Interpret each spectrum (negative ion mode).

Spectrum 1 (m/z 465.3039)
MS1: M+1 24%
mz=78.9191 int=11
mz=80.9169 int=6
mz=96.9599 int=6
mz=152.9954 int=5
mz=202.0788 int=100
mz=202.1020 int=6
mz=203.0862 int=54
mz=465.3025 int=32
Ion formula probably C27H45O4S-. It comes off at 0.9 min. Collision energy 30.

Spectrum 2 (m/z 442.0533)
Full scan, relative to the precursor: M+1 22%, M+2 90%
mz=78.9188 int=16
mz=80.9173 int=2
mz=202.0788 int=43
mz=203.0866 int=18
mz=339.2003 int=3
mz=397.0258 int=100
Probably not a sample metabolite as such: copper adduct ion, CuC13H21N3O10-. Confidence 0.51. It comes off at 0.9 min. Collision energy 30.

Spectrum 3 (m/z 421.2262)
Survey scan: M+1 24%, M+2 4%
mz=59.0138 int=7 C2H3O2-
mz=78.9189 int=8
mz=80.9168 int=12
mz=80.9652 int=100 HO3S-
mz=183.0657 int=3
mz=202.0788 int=18
mz=203.0862 int=8
mz=403.3230 int=2
mz=421.2233 int=10 precursor
[M-H]- of C20H38O7S; probably Docusate, CCCCC(CC)COC(=O)CC(C(=O)OCC(CC)CCCC)S(=O)(=O)O or a near isomer. Likely class: Fatty Acyls. Confidence 0.79. It comes off at 0.9 min. Collision energy 30.
Chance of each structure for C20H38O7S [M-H]-: Docusate, CCCCC(CC)COC(=O)CC(C(=O)OCC(CC)CCCC)S(=O)(=O)O 0.26 | 1,4-dioctoxy-1,4-dioxobutane-2-sulfonic acid, CCCCCCCCOC(=O)CC(C(=O)OCCCCCCCC)S(=O)(=O)O 0.06 | 1,4-di(octan-4-yloxy)-1,4-dioxobutane-2-sulfonic acid, CCCCC(CCC)OC(=O)CC(C(=O)OC(CCC)CCCC)S(=O)(=O)O 0.05 | 2,3-bis(2-ethylhexyl)-2-sulfobutanedioic acid, CCCCC(CC)CC(C(=O)O)C(CC(CC)CCCC)(C(=O)O)S(=O)(=O)O 0.04 | 1,4-di(octan-3-yloxy)-1,4-dioxobutane-2-sulfonic acid, CCCCCC(CC)OC(=O)CC(C(=O)OC(CC)CCCCC)S(=O)(=O)O 0.04 | other 0.55

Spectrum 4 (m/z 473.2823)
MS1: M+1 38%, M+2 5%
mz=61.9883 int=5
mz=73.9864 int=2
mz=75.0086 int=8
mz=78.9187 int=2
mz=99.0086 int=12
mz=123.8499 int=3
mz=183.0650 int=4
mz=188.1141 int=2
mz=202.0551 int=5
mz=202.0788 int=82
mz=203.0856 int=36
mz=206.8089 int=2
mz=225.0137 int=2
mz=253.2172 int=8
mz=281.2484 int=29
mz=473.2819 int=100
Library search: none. Formula: undetermined. It comes off at 1.0 min. Collision energy 30.

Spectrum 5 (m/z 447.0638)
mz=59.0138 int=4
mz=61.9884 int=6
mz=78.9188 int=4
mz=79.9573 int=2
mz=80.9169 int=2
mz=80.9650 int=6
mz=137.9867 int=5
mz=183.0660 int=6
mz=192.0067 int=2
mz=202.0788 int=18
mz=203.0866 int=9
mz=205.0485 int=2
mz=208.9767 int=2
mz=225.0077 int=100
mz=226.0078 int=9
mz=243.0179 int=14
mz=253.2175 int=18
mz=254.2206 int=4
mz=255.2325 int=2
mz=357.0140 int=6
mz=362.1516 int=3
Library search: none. Candidate ion formulas, none certain: C21H14F3N2O4S- 0.37. The spectrum may be mixed. It comes off at 1.0 min. Collision energy 30.

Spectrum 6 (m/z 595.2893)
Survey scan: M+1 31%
mz=78.9594 int=4 O3P-
mz=152.9957 int=64 C3H6O5P-
mz=163.8175 int=3
mz=171.0069 int=11 C3H8O6P-
mz=183.0668 int=5 C9H11O4-
mz=202.0788 int=100
mz=203.0862 int=45
mz=238.9979 int=7
mz=281.2483 int=30 C18H33O2-
mz=282.2520 int=4
mz=313.0337 int=9 C9H14O10P-
mz=595.2930 int=14 precursor
Ion formula probably C27H48O12P-. This spectrum alone may not be enough to confirm it. Confidence 0.62. It comes off at 1.0 min. Collision energy 30.

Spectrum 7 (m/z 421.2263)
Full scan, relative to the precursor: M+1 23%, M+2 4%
mz=61.9883 int=4
mz=80.9169 int=2
mz=80.9652 int=100 HO3S-
mz=183.0670 int=2
mz=202.0788 int=18
mz=203.0868 int=9
mz=213.0767 int=2
mz=307.2759 int=3
mz=351.2646 int=4
mz=421.2247 int=12 precursor
[M-H]- of C20H38O7S; probably Docusate, CCCCC(CC)COC(=O)CC(C(=O)OCC(CC)CCCC)S(=O)(=O)O or a near isomer. Likely class: Fatty Acyls. Confidence 0.80. It comes off at 1.0 min. Collision energy 30.
Chance of each structure for C20H38O7S [M-H]-: Docusate, CCCCC(CC)COC(=O)CC(C(=O)OCC(CC)CCCC)S(=O)(=O)O 0.27 | 1,4-dioctoxy-1,4-dioxobutane-2-sulfonic acid, CCCCCCCCOC(=O)CC(C(=O)OCCCCCCCC)S(=O)(=O)O 0.06 | 1,4-di(octan-4-yloxy)-1,4-dioxobutane-2-sulfonic acid, CCCCC(CCC)OC(=O)CC(C(=O)OC(CCC)CCCC)S(=O)(=O)O 0.05 | 2,3-bis(2-ethylhexyl)-2-sulfobutanedioic acid, CCCCC(CC)CC(C(=O)O)C(CC(CC)CCCC)(C(=O)O)S(=O)(=O)O 0.04 | 1,4-di(octan-3-yloxy)-1,4-dioxobutane-2-sulfonic acid, CCCCCC(CC)OC(=O)CC(C(=O)OC(CC)CCCCC)S(=O)(=O)O 0.04 | other 0.54

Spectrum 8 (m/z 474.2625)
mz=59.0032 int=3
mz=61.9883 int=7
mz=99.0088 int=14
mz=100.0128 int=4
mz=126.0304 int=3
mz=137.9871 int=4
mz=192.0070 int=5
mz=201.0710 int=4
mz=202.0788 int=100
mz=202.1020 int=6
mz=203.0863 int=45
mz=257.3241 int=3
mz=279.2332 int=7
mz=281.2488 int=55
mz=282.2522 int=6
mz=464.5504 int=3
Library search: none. Candidate ion formulas, none certain: C23H41NO7P- 0.92. Top candidate: [M-H]- of C23H42NO7P. Under C23H41NO7P-: assigned ions: 281.2488 C18H33O2-, 279.2332 C18H31O2-, 192.0070 C5H7NO5P-, 99.0088 C4H3O3-. The spectrum may be mixed. It comes off at 1.0 min. Collision energy 30.

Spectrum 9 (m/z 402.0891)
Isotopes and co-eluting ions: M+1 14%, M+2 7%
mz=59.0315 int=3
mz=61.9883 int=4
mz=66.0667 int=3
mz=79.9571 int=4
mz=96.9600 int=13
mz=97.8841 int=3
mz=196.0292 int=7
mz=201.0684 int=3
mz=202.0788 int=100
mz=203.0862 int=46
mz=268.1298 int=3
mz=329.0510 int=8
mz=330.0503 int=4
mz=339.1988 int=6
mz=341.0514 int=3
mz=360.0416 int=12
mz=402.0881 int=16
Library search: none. Candidate ion formulas, none certain: C15H21N3O6PS- 0.19. Neutral losses: C3H6 to 360.0416. It comes off at 1.0 min. Collision energy 30.

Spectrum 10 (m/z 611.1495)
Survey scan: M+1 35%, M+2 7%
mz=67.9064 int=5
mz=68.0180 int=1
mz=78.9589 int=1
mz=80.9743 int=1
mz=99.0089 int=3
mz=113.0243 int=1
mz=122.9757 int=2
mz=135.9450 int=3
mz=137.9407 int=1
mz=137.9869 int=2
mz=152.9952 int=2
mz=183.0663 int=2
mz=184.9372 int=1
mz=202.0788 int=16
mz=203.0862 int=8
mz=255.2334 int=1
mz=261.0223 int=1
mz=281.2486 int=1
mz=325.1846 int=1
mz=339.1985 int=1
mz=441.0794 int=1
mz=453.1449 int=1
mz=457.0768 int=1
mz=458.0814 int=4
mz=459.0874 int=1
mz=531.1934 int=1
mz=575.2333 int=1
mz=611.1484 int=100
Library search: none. Formula: undetermined. It comes off at 1.0 min. Collision energy 30.

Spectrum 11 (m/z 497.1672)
mz=61.9883 int=6
mz=99.0091 int=4
mz=134.0491 int=3
mz=135.9457 int=5
mz=138.9803 int=3
mz=147.0609 int=3
mz=152.9967 int=4
mz=164.0715 int=3
mz=171.9843 int=6
mz=172.9916 int=4 C6H5O4S-
mz=195.0067 int=6
mz=202.0554 int=7
mz=202.0788 int=100
mz=203.0435 int=4
mz=203.0869 int=47
mz=282.2517 int=6
mz=283.2648 int=38
mz=303.2329 int=11 C20H31O2-
mz=417.2097 int=5 C24H33O4S- (SO3 lost)
mz=479.2817 int=9
mz=497.1691 int=30 precursor
Likely formula C24H34O7S2 ([M-H]-, ion C24H33O7S2-). Likely class: Benzene and substituted derivatives. This scan alone may not settle the call. Confidence 0.92. The spectrum may be mixed. It comes off at 1.0 min. Collision energy 30.
Chance of each structure for C24H34O7S2 [M-H]-: 4-dodecyl-2-(4-sulfophenoxy)benzenesulfonic acid, CCCCCCCCCCCCc1ccc(S(=O)(=O)O)c(Oc2ccc(S(=O)(=O)O)cc2)c1 0.16 | 3-dodecyl-4-(4-sulfophenoxy)benzenesulfonic acid, CCCCCCCCCCCCc1cc(S(=O)(=O)O)ccc1Oc1ccc(S(=O)(=O)O)cc1 0.05 | 5-dodecyl-2-(4-sulfophenoxy)benzenesulfonic acid, CCCCCCCCCCCCc1ccc(Oc2ccc(S(=O)(=O)O)cc2)c(S(=O)(=O)O)c1 0.05 | 2-dodecyl-6-(4-sulfophenoxy)benzenesulfonic acid, CCCCCCCCCCCCc1cccc(Oc2ccc(S(=O)(=O)O)cc2)c1S(=O)(=O)O 0.04 | other 0.70

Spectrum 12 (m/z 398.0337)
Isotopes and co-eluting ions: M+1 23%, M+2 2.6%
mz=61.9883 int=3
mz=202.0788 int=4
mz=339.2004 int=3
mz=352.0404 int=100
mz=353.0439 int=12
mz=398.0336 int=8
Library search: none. Candidate ion formulas, none certain: C19H12NO7S- 0.48. It comes off at 1.0 min. Collision energy 30.

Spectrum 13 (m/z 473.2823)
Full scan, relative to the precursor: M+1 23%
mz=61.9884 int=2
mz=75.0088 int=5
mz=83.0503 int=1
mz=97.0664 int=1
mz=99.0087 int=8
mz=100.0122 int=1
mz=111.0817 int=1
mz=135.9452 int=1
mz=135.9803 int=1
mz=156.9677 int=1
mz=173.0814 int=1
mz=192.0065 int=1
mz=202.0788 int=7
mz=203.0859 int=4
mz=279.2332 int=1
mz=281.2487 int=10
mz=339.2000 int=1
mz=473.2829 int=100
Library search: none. Formula: undetermined. It comes off at 1.1 min. Collision energy 30.

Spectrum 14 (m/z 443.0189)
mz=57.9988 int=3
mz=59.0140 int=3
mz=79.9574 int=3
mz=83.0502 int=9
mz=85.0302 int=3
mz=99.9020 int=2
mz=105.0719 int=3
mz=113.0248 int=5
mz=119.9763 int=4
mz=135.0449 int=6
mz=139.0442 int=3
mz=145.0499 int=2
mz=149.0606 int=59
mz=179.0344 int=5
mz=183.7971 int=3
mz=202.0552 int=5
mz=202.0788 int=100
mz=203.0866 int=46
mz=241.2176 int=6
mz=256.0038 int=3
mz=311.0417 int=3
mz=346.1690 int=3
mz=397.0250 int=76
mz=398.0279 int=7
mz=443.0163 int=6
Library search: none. Candidate ion formulas, none certain: C19H11N2O9S- 0.26. The spectrum may be mixed. It comes off at 1.1 min. Collision energy 30.

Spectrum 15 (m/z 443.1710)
mz=61.9884 int=3
mz=83.0504 int=9 C5H7O-
mz=104.1268 int=3
mz=119.9765 int=4
mz=125.0157 int=3
mz=135.0452 int=3
mz=149.0608 int=37 C9H9O2-
mz=202.0788 int=100
mz=202.1021 int=5
mz=203.0860 int=50
mz=276.8821 int=2
mz=397.0253 int=66
mz=398.0325 int=6
mz=428.1868 int=3
Ion formula probably C24H27O8-. Confidence 0.55. The spectrum may be mixed. It comes off at 1.1 min. Collision energy 30.

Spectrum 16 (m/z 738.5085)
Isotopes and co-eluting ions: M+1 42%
mz=106.9277 int=3
mz=119.9766 int=11
mz=183.0656 int=3
mz=201.0706 int=3
mz=202.0788 int=100
mz=203.0861 int=52
mz=279.2338 int=14 C18H31O2-
mz=281.2486 int=47 C18H33O2-
mz=282.2534 int=6
mz=283.2653 int=5 C18H35O2-
mz=730.9463 int=3
mz=738.5192 int=4
Likely formula C41H74NO8P ([M-H]-, ion C41H73NO8P-). Likely class: Glycerophospholipids. Confidence 0.79. It comes off at 1.1 min. Collision energy 30.

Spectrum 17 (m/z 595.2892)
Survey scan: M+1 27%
mz=78.9591 int=7 O3P-
mz=99.0086 int=4 C4H3O3-
mz=119.9761 int=26
mz=152.9959 int=100 C3H6O5P-
mz=153.9990 int=2
mz=171.0065 int=10 C3H8O6P-
mz=183.0660 int=7 C9H11O4-
mz=195.0057 int=2
mz=202.0788 int=32
mz=203.0862 int=17
mz=238.9960 int=10 C6H8O8P-
mz=253.0127 int=2
mz=281.2487 int=42 C18H33O2-
mz=282.2520 int=7
mz=283.2624 int=4
mz=313.0331 int=11 C9H14O10P-
mz=325.1852 int=2
mz=339.1989 int=2
mz=417.2396 int=3
mz=435.2480 int=6
mz=552.4965 int=2
mz=595.2869 int=31 precursor
Ion formula probably C27H48O12P-. This spectrum alone may not be enough to confirm it. Confidence 0.65. It comes off at 1.1 min. Collision energy 30.

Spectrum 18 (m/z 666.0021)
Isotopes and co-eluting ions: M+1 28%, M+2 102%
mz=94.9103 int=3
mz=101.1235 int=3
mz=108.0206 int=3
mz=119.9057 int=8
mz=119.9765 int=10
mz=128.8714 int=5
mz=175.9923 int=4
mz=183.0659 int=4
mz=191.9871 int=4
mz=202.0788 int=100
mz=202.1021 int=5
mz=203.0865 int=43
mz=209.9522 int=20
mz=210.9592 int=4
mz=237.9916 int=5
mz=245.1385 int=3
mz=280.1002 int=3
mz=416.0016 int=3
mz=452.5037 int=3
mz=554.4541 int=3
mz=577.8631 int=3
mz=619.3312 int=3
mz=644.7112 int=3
Reads as inorganic or metal-containing ion. This scan alone may not settle the call. Confidence 0.78. It comes off at 1.1 min. Collision energy 30.

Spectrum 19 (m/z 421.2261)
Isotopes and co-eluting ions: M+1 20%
mz=71.9555 int=3
mz=80.9651 int=83 HO3S-
mz=119.9759 int=4
mz=202.0550 int=5
mz=202.0788 int=100
mz=202.1019 int=6
mz=203.0865 int=44
mz=319.3577 int=3
mz=421.2227 int=6 precursor
The ion is C20H37O7S-. Likely class: Fatty Acyls. Confidence 1.00. It comes off at 1.1 min. Collision energy 30.

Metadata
Mass spectrometer: Thermo Orbitrap Exploris 120
Sample metadata: run type: pooled QC; material: Tumor cells; chromatography: HILIC; ACQUITY UPLC BEH Amide (150 x 2.1 mm, 1.7 μm)
Dataset: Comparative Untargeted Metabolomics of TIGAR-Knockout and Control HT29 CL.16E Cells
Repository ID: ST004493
